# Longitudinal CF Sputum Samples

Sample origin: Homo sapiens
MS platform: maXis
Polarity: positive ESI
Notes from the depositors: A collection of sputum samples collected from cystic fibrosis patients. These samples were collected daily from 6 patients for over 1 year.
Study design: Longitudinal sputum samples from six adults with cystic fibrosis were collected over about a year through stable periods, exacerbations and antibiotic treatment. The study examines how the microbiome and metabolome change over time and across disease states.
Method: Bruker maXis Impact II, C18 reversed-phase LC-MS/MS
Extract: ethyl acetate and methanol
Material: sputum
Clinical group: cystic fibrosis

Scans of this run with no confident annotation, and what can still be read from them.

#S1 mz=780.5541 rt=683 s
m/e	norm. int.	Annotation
146.9876	24.07
184.0758	100.00	C12H10NO+
576.5299	8.80
577.5152	10.84	C37H69O4+
597.4797	27.27
599.4949	23.13
721.4782	22.73	C41H70O8P+ (C3H9N lost)
722.4703	16.03	C40H69NO8P+ (C4H10 lost)
723.4857	17.54
780.5493	41.43	C44H79NO8P+ (precursor)
Ion formula probably C44H79NO8P+. Confidence 0.60.

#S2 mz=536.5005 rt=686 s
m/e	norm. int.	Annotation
109.1047	7.55
121.0614	8.14
207.1032	6.96
223.1407	9.56
250.2474	9.06
262.2520	100.00	C18H32N+
263.2593	25.93
264.2627	6.88
282.2837	10.32
488.4720	7.30
Tentatively the lipid Cer 34:2;O2 (C34H65NO3, [M+H]+). Confidence 0.51.

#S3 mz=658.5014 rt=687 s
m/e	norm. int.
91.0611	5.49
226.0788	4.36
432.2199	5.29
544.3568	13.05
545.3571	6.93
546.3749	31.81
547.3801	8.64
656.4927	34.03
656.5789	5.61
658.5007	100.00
Formula candidates: C40H68NO6+ (68% of fragment height). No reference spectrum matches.

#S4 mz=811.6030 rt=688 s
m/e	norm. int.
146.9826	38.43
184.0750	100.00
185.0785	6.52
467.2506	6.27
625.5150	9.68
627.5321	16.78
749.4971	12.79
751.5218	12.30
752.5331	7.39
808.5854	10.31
Tentatively the lipid PC 38:4 (C46H84NO8P, [M+H]+). The selected precursor is its M+1 isotope peak. Confidence 0.69.

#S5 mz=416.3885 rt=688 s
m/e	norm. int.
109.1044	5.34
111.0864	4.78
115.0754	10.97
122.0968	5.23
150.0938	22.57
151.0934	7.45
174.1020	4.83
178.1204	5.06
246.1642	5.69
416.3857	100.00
Ion formula probably C28H50NO+. A better scan would help confirm this.

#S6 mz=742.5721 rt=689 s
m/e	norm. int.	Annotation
164.0090	5.73	C4H7NO4P+
184.0744	100.00
308.1462	6.88
308.2928	5.73	C20H38NO+
599.5096	6.23
603.5352	25.39	C39H71O4+
604.5411	8.37
683.5067	21.85
740.5600	6.31
742.5705	9.86	C42H81NO7P+ (precursor)
Probably PC O-34:3, C42H80NO7P, as [M+H]+. Confidence 0.75.

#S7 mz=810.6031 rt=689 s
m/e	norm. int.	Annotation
146.9836	40.87	C4H4O4P+
184.0721	100.00	C5H15NO4P+
623.4995	12.28	C34H72O7P+
625.5156	21.72
626.5297	20.26
628.5324	14.32
749.5396	15.25	C44H78O7P+ (C2H7NO lost)
751.5386	16.31
808.5777	32.08
810.6018	40.21	C46H85NO8P+ (precursor)
C46H85NO8P+; most likely C46H84NO8P as [M+H]+. No structure assigned. Class: Glycerophospholipids. Confidence 0.75.

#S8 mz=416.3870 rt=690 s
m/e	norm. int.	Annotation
135.1160	4.25	C10H15+
141.0556	7.34
150.0918	52.10	C9H12NO+
221.1724	7.01
223.0947	4.18
227.0865	5.40
297.1346	4.50
374.3322	3.67
416.3884	100.00	C28H50NO+ (precursor)
Ion formula probably C28H50NO+. A better scan would help confirm this. Confidence 0.76.
Ranked candidates for C28H49NO [M+H]+: CC(C)CCCC(C)C1CCC2C3C(C)CC4N(C)C(=O)CCC4(C)C3CCC12C 0.14; Cc1c(N)cc2c(c1C)OC(C)(CCCC(C)CCCC(C)CCCC(C)C)CC2 0.05; Cc1cc(N)c(C)c2c1OC(C)(CCCC(C)CCCC(C)CCCC(C)C)CC2 0.04; CC(C)CCCC(C)C1CCNC2(C)C3=CCC4CC(O)CCC4(C)C3CCC12C 0.03; not listed 0.74

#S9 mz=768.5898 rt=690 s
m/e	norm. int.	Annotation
146.9819	7.70
184.0751	100.00	C12H10NO+
625.5300	8.74	C38H74O4P+
627.5280	8.85
629.5474	7.63	C41H73O4+
709.5099	22.91	C41H74O7P+ (C3H9N lost)
710.5139	17.25	C40H73NO7P+ (C4H10 lost)
766.5439	10.85
766.5833	7.55
768.5889	16.37
C44H83NO7P+; most likely C44H82NO7P as [M+H]+. No structure assigned. Confidence 0.82.

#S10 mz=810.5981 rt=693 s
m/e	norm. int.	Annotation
146.9851	11.22	C4H4O4P+
184.0735	100.00
626.5349	8.49
627.5413	7.45
747.5198	8.05
749.5058	12.98
750.4957	7.94
751.5211	21.19	C43H76O8P+ (C3H9N lost)
752.5401	7.78
808.5750	24.10
C46H85NO8P+; most likely C46H84NO8P as [M+H]+. No structure assigned. Confidence 0.75.

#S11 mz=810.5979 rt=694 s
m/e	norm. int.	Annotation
146.9836	36.47	C4H4O4P+
184.0746	100.00	C12H10NO+
603.5218	9.74
624.4985	13.43	C33H71NO7P+
625.5233	14.40
627.5248	11.61
749.5085	16.16
752.5165	12.01	C42H75NO8P+ (C4H10 lost)
808.5803	15.83
810.6027	21.15	C46H85NO8P+ (precursor)
C46H85NO8P+; most likely C46H84NO8P as [M+H]+. No structure assigned. Class: Glycerophospholipids. Confidence 0.91.

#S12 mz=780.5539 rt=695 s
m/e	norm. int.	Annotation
146.9832	35.79	C4H4O4P+
184.0742	100.00
575.5115	11.20
597.4844	39.55
599.4974	12.24
600.5089	9.63
721.4708	11.04	C39H71NaO8P+ (C3H9N lost)
722.4883	10.88
723.4974	10.36	C39H73NaO8P+ (C3H7N lost)
780.5519	13.24	C42H80NNaO8P+ (precursor)
Ion formula C42H80NNaO8P+; adduct and structure open. Class: Glycerophospholipids. A better scan would help confirm this. Confidence 0.94.

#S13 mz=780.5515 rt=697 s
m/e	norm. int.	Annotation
146.9824	52.54
184.0751	100.00	C12H10NO+
575.4981	18.12
577.5194	11.18
597.4841	22.24
600.4944	17.33
721.4774	23.88	C39H71NaO8P+ (C3H9N lost)
722.4817	18.97
723.4886	22.05	C39H73NaO8P+ (C3H7N lost)
780.5515	29.57	C42H80NNaO8P+ (precursor)
Ion formula probably C42H80NNaO8P+. Confidence 0.62.

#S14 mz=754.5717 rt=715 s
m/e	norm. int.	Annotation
184.0755	100.00	C12H10NO+
184.1458	7.74
307.3024	7.27
339.2872	13.96	C21H39O3+
361.2916	9.19
573.4882	12.46	C37H65O4+
612.5523	10.64
710.3823	7.95
711.3866	14.59
712.3793	8.15
Ion formula probably C43H81NO7P+. Confidence 0.58.

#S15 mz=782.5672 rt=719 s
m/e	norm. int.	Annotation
146.9836	17.13	C4H4O4P+
184.0735	100.00
575.5006	5.31	C37H67O4+
577.5177	8.54	C37H69O4+
579.5356	3.65
597.4901	7.62	C39H65O4+
721.4781	8.47
723.5013	4.36
780.5502	5.91
782.5649	9.95	C44H81NO8P+ (precursor)
C44H81NO8P+; most likely C44H80NO8P as [M+H]+. No structure assigned. Class: Glycerophospholipids. Confidence 0.89.

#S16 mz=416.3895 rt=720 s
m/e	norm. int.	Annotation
135.1186	6.62
136.0866	5.35
150.0905	12.15	C9H12NO+
151.0981	7.46
323.1458	6.07
371.2429	7.57
416.3867	100.00	C28H50NO+ (precursor)
Ion formula probably C28H50NO+. A better scan would help confirm this. Confidence 0.77.
Ranked candidates for C28H49NO [M+H]+: Cc1c(N)cc2c(c1C)OC(C)(CCCC(C)CCCC(C)CCCC(C)C)CC2 0.08; Cc1cc2c(c(C)c1O)CCC(C)(CCCC(C)CCCC(C)CCCC(C)C)N2 0.07; not listed 0.85

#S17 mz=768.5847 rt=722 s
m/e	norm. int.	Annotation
120.9734	15.82
123.1240	12.96
164.0068	16.08
184.0719	100.00	C5H15NO4P+
563.5497	13.46	C41H71+
585.5211	13.13	C39H69O3+
625.5096	15.58
709.5125	41.24	C41H74O7P+ (C3H9N lost)
723.4845	16.75
768.5851	47.14	C44H83NO7P+ (precursor)
Probably PC O-36:4, C44H82NO7P, as [M+H]+. A better scan would help confirm this. Confidence 0.75.

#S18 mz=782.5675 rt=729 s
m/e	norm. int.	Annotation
115.0787	4.64
146.9858	15.84
184.0746	100.00	C12H10NO+
577.5128	7.18
599.5001	6.16	C39H67O4+
602.5160	4.79	C38H68NO4+
722.4894	6.23
723.4956	7.18	C41H72O8P+ (C3H9N lost)
725.5237	4.97
780.5587	12.10
Ion formula probably C44H81NO8P+. Class: Glycerophospholipids. Confidence 0.70.

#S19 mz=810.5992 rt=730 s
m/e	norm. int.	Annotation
146.9848	52.20	C4H4O4P+
184.0750	100.00	C12H10NO+
624.4966	10.97	C33H71NO7P+
625.5168	13.48
626.5129	15.77
627.5406	11.03
749.5083	17.25
751.5107	9.83
808.5916	11.19
810.6022	20.14	C46H85NO8P+ (precursor)
C46H85NO8P+; most likely C46H84NO8P as [M+H]+. No structure assigned. Class: Glycerophospholipids. Confidence 0.92.

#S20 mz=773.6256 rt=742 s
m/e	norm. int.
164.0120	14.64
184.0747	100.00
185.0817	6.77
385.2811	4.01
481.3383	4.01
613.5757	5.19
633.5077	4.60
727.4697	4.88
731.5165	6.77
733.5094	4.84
Tentatively the lipid PC O-36:2 (C44H86NO7P, [M+H]+). The selected precursor is its M+1 isotope peak. Confidence 0.67.

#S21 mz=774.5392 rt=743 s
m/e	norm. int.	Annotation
177.9977	5.80
184.0755	100.00	C12H10NO+
303.2765	4.27
445.2591	4.58
731.4954	13.29	C43H72O7P+ (C2H5N lost)
733.5165	7.06	C43H74O7P+ (C2H3N lost)
733.7532	5.67
771.5114	5.54
772.5556	15.82
772.6337	5.54
Ion formula probably C45H77NO7P+. A better scan would help confirm this. Confidence 0.74.

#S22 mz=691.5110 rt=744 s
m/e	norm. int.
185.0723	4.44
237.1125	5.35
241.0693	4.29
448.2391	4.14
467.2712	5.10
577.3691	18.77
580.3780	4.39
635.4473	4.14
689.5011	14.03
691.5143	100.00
Ion formula probably C39H72NaO8+. This ion alone may not settle the call.

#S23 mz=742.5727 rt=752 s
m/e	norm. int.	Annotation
146.9807	9.30
170.1997	6.97
184.0742	100.00
295.1147	7.24
307.1695	7.57	C21H23O2+
339.2810	8.10
369.1597	6.44
603.5303	13.01
683.5045	16.87	C39H72O7P+ (C3H9N lost)
742.5748	11.02	C42H81NO7P+ (precursor)
Probably PC O-34:3, C42H80NO7P, as [M+H]+. Confidence 0.75.

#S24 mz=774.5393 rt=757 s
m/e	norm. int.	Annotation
93.0770	5.70
145.9968	7.23
184.0743	100.00
223.0705	6.11	C8H16O5P+
731.5087	11.55
732.4941	9.11	C42H71NO7P+ (C3H6 lost)
771.5215	7.33
772.5144	10.89
772.6310	9.11
774.5352	11.86	C45H77NO7P+ (precursor)
Ion formula probably C45H77NO7P+.

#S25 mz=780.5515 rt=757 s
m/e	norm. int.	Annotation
123.0833	11.51
146.9895	19.38
147.1196	9.38
184.0742	100.00
185.0777	10.88
263.2399	9.61
361.2720	14.58	C23H37O3+
597.4812	20.09
734.5056	11.51	C42H73NO7P+ (C2H6O lost)
780.5606	11.19	C44H79NO8P+ (precursor)
C44H79NO8P+; most likely C44H78NO8P as [M+H]+. No structure assigned. Class: Glycerophospholipids. Confidence 0.81.

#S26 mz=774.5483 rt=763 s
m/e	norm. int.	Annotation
120.9673	7.75	C2H2O4P+
164.0093	15.38	C4H7NO4P+
184.0757	100.00	C12H10NO+
185.0773	9.27
731.4997	5.44	C43H72O7P+ (C2H5N lost)
732.4839	8.17
733.5217	6.24
772.5184	5.44
772.6130	10.24
774.5399	11.88	C45H77NO7P+ (precursor)
Ion formula probably C45H77NO7P+. Class: Glycerophospholipids. A better scan would help confirm this. Confidence 0.80.

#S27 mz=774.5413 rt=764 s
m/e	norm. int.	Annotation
120.9678	9.55	C2H2O4P+
164.0105	19.01	C4H7NO4P+
167.0343	8.54	C8H7O4+
184.0748	100.00	C12H10NO+
491.2511	9.38	C27H40O6P+
633.5208	11.98
634.5268	8.88	C39H73NO3P+
731.5033	26.54	C43H72O7P+ (C2H5N lost)
772.6439	13.73
774.5347	8.21	C45H77NO7P+ (precursor)
Ion formula probably C45H77NO7P+. Class: Glycerophospholipids. Confidence 0.58.

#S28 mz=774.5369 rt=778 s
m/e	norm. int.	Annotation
164.0099	9.47	C4H7NO4P+
184.0743	100.00
185.0743	7.24
463.2221	6.94	C25H36O6P+
633.5097	8.69
731.5014	16.88	C43H72O7P+ (C2H5N lost)
732.5025	11.35
772.5300	8.25
772.6320	7.03
774.5472	13.05	C45H77NO7P+ (precursor)
C45H77NO7P+; most likely C45H76NO7P as [M+H]+. No structure assigned. Class: Glycerophospholipids. A better scan would help confirm this. Confidence 0.75.

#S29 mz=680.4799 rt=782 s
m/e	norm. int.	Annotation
184.0797	7.55
439.2106	18.49
495.2655	100.00	C30H40O4P+
496.2648	28.66
551.3290	80.96	C34H48O4P+
552.3291	35.77
607.3923	84.33	C38H56O4P+ (C4H11N lost)
608.3934	27.98
663.4513	30.83	C42H64O4P+ (NH3 lost)
664.4565	25.10
[M+NH4]+ of C42H63O4P; best candidate, uncertain: Tris(2,4-di-tert-butylphenyl)phosphate, CC(C)(C)c1ccc(OP(=O)(Oc2ccc(C(C)(C)C)cc2C(C)(C)C)Oc2ccc(C(C)(C)C)cc2C(C)(C)C)c(C(C)(C)C)c1. Class: Organic phosphoric acids and derivatives. Confidence 0.61.
Ranked candidates for C42H63O4P [M+NH4]+: Tris(2,4-di-tert-butylphenyl)phosphate, CC(C)(C)c1ccc(OP(=O)(Oc2ccc(C(C)(C)C)cc2C(C)(C)C)Oc2ccc(C(C)(C)C)cc2C(C)(C)C)c(C(C)(C)C)c1 0.61; not listed 0.39

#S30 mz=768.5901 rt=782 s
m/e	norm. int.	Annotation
120.9684	9.67	C2H2O4P+
146.9863	7.71
164.0125	8.69
184.0744	100.00
563.5428	13.67
629.5507	13.57	C41H73O4+
709.5092	25.39	C41H74O7P+ (C3H9N lost)
710.5214	10.69
766.5278	10.64
768.5835	38.77	C44H83NO7P+ (precursor)
Ion formula probably C44H83NO7P+. Class: Glycerophospholipids. Confidence 0.75.

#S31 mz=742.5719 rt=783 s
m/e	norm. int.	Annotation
146.9836	8.39	C4H4O4P+
184.0749	100.00	C12H10NO+
537.5156	15.22
577.5133	7.52
599.5014	5.29	C39H67O4+
603.5386	30.32	C39H71O4+
604.5500	10.14
683.4949	25.61	C39H72O7P+ (C3H9N lost)
684.5151	13.05
742.5740	27.64	C42H81NO7P+ (precursor)
C42H81NO7P+; most likely C42H80NO7P as [M+H]+. No structure assigned. Class: Glycerophospholipids. Confidence 0.82.

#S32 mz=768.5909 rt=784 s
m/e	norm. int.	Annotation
146.9880	8.77
164.0093	10.11	C4H7NO4P+
184.0763	100.00	C12H10NO+
625.5400	10.20
627.5343	6.59	C41H71O4+
709.5181	20.73	C41H74O7P+ (C3H9N lost)
710.5187	8.73
723.4910	9.94
766.5447	10.24
768.5958	27.03	C44H83NO7P+ (precursor)
Ion formula probably C44H83NO7P+. Confidence 0.75.

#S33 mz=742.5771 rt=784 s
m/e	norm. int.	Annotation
146.9824	9.05	C4H4O4P+
164.0109	11.18	C4H7NO4P+
164.9957	8.40	C4H6O5P+
184.0749	100.00	C12H10NO+
407.2470	7.21
441.2524	6.92
603.5431	24.66	C36H76O4P+
683.4967	23.18	C39H72O7P+ (C3H9N lost)
684.5338	14.20	C39H75NO6P+ (C3H6O lost)
742.5733	13.66	C42H81NO7P+ (precursor)
C42H81NO7P+; most likely C42H80NO7P as [M+H]+. No structure assigned. A better scan would help confirm this. Confidence 0.82.

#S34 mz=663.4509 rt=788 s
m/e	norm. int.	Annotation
383.1304	5.08
439.1996	33.11	C26H32O4P+
440.2011	5.96
495.2621	100.00	C30H40O4P+
496.2649	32.15
551.3253	63.28	C34H48O4P+
552.3279	23.29
607.3881	30.49	C38H56O4P+ (C4H8 lost)
608.3903	13.53
663.4484	7.93	C42H64O4P+ (precursor)
[M+H]+ of C42H63O4P; best candidate, uncertain: Tris(2,4-di-tert-butylphenyl)phosphate, CC(C)(C)c1ccc(OP(=O)(Oc2ccc(C(C)(C)C)cc2C(C)(C)C)Oc2ccc(C(C)(C)C)cc2C(C)(C)C)c(C(C)(C)C)c1. Class: Organic phosphoric acids and derivatives. Confidence 0.63.
Ranked candidates for C42H63O4P [M+H]+: Tris(2,4-di-tert-butylphenyl)phosphate, CC(C)(C)c1ccc(OP(=O)(Oc2ccc(C(C)(C)C)cc2C(C)(C)C)Oc2ccc(C(C)(C)C)cc2C(C)(C)C)c(C(C)(C)C)c1 0.63; not listed 0.37
